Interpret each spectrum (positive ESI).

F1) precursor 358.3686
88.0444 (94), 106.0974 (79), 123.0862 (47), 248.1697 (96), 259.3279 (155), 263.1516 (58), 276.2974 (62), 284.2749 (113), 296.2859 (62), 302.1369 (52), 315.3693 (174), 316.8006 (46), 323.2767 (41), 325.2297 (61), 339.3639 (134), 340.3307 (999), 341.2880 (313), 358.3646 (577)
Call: Ion formula probably C22H48NO2+. Retention 14.6 min.

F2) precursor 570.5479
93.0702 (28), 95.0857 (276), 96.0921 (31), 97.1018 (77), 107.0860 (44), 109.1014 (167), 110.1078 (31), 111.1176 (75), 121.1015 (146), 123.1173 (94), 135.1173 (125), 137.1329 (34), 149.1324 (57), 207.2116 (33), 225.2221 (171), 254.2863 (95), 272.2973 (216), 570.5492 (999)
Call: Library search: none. No confident formula. Low-mass fragments fit 149.1324 C11H17+, 137.1329 C10H17+, 135.1173 C10H15+, 123.1173 C9H15+, 121.1015 C9H13+, 111.1176 C8H15+, 109.1014 C8H13+, 107.0860 C8H11+, 97.1018 C7H13+, 95.0857 C7H11+, 93.0702 C7H9+. Retention 14.4 min.

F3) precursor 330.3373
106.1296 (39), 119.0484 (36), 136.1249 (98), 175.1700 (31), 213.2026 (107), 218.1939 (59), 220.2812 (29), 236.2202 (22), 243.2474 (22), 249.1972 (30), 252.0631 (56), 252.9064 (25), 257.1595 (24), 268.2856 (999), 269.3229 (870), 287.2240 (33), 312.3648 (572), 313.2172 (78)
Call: Ion formula probably C20H44NO2+. Much of the strong signal is not assigned to this ion. Retention 14.7 min.

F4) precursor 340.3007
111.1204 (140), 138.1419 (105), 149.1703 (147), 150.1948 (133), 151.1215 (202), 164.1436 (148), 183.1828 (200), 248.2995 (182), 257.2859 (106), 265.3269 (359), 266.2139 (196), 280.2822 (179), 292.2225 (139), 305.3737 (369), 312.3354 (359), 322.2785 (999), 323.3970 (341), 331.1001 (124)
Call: Ion formula C24H38N+; adduct and structure open. This scan alone may not settle the call. Much of the strong signal is not assigned to this ion. Retention 14.7 min.

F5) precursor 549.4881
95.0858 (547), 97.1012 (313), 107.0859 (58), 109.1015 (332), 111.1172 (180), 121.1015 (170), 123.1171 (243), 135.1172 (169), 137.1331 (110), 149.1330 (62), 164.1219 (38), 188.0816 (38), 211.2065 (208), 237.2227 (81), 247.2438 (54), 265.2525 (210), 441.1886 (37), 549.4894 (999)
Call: C35H65O4+; most likely C35H66O5 as [M+H-H2O]+. No structure assigned. Class: Glycerolipids. Retention 14.6 min.
Fragment ions: m/z 549.4894 C35H65O4+ precursor; m/z 265.2525 C18H33O+; m/z 237.2227 C16H29O+; m/z 211.2065 C14H27O+; m/z 149.1330 C11H17+; m/z 137.1331 C10H17+; m/z 135.1172 C10H15+; m/z 123.1171 C9H15+; m/z 121.1015 C9H13+; m/z 111.1172 C8H15+; m/z 109.1015 C8H13+; m/z 107.0859 C8H11+; m/z 97.1012 C7H13+; m/z 95.0858 C7H11+

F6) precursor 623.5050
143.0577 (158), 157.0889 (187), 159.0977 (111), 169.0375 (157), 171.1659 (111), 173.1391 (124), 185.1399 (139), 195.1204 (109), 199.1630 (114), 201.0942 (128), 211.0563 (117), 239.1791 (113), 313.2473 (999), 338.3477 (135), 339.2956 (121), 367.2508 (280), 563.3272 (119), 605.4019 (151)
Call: Ion formula C41H67O4+; adduct and structure open. This scan alone may not settle the call. Much of the strong signal is not assigned to this ion. Retention 14.8 min.

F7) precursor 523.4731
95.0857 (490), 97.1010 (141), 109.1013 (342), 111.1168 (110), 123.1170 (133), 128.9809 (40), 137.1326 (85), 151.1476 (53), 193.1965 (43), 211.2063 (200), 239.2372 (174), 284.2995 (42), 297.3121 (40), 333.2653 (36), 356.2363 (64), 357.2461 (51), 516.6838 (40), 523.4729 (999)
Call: Ion formula probably C33H63O4+. Retention 14.6 min.
Fragment ions: m/z 523.4729 C33H63O4+ precursor; m/z 239.2372 C16H31O+; m/z 211.2063 C14H27O+; m/z 193.1965 C14H25+; m/z 151.1476 C11H19+; m/z 137.1326 C10H17+; m/z 123.1170 C9H15+; m/z 111.1168 C8H15+; m/z 109.1013 C8H13+; m/z 97.1010 C7H13+; m/z 95.0857 C7H11+

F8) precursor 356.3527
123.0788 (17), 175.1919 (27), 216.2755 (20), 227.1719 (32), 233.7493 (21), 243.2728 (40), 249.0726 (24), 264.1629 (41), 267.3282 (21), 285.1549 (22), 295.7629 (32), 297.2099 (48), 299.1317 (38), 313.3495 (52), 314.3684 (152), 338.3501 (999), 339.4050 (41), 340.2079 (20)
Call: Ion formula probably C22H46NO2+. Much of the strong signal is not assigned to this ion. Retention 14.5 min.

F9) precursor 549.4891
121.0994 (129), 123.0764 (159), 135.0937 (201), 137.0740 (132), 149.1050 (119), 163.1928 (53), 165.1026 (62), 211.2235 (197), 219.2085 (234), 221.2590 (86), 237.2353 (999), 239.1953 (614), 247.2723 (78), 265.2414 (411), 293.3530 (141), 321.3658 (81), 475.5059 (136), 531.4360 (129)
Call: Ion formula probably C35H65O4+. This scan alone may not settle the call. Much of the strong signal is not assigned to this ion. Retention 14.8 min.

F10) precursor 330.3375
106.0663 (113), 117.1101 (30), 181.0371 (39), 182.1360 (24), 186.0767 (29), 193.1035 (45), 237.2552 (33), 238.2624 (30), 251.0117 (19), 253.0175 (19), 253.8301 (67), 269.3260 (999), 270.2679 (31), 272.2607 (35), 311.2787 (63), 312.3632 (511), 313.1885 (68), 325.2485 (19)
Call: Ion formula probably C20H44NO2+. Much of the strong signal is not assigned to this ion. Retention 14.8 min.

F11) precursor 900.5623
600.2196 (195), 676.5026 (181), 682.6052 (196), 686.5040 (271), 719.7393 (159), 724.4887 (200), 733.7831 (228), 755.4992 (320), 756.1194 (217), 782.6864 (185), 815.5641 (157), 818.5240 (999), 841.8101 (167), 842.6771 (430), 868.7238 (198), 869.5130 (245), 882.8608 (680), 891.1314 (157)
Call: Ion formula probably C47H83NO13P+. Another ion of the same compound would help confirm this. Retention 14.8 min.

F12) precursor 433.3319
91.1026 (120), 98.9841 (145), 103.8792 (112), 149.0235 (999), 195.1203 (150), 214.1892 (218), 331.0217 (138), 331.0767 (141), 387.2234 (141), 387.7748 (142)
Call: Ion formula probably C27H45O4+. Retention 14.5 min.

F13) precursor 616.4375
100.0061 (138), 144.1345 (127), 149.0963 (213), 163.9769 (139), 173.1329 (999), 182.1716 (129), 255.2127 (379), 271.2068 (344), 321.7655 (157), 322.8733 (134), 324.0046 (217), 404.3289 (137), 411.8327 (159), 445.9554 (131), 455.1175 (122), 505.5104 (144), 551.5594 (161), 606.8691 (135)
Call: Ion formula C40H58NO4+; adduct and structure open. This scan alone may not settle the call. Retention 14.5 min.

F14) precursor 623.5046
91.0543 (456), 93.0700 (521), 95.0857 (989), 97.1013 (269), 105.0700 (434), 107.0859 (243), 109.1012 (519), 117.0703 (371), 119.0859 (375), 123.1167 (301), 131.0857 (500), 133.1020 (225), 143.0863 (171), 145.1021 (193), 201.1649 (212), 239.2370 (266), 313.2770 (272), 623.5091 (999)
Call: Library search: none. No confident formula. Low-mass fragments fit 145.1021 C11H13+, 143.0863 C11H11+, 133.1020 C10H13+, 131.0857 C10H11+, 123.1167 C9H15+, 119.0859 C9H11+, 117.0703 C9H9+, 109.1012 C8H13+, 107.0859 C8H11+, 105.0700 C8H9+, 97.1013 C7H13+, 95.0857 C7H11+, 93.0700 C7H9+, 91.0543 C7H7+. Commonly read as 91.0543 (benzyl or tropylium), though other structures fit. Retention 14.6 min.

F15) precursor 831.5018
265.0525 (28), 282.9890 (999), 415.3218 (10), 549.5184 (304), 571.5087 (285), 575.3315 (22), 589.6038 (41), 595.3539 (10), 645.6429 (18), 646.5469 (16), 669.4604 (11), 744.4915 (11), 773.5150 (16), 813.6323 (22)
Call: Ion formula probably C41H77NaO13P+. This scan alone may not settle the call. Retention 14.8 min.

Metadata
Organism: Homo sapiens
Instrument: LTQ Orbitrap Velos
Sample: treatment: viral protein orf9b plasmid; material: cells; strain: HEK293T; time: 48 h
Project: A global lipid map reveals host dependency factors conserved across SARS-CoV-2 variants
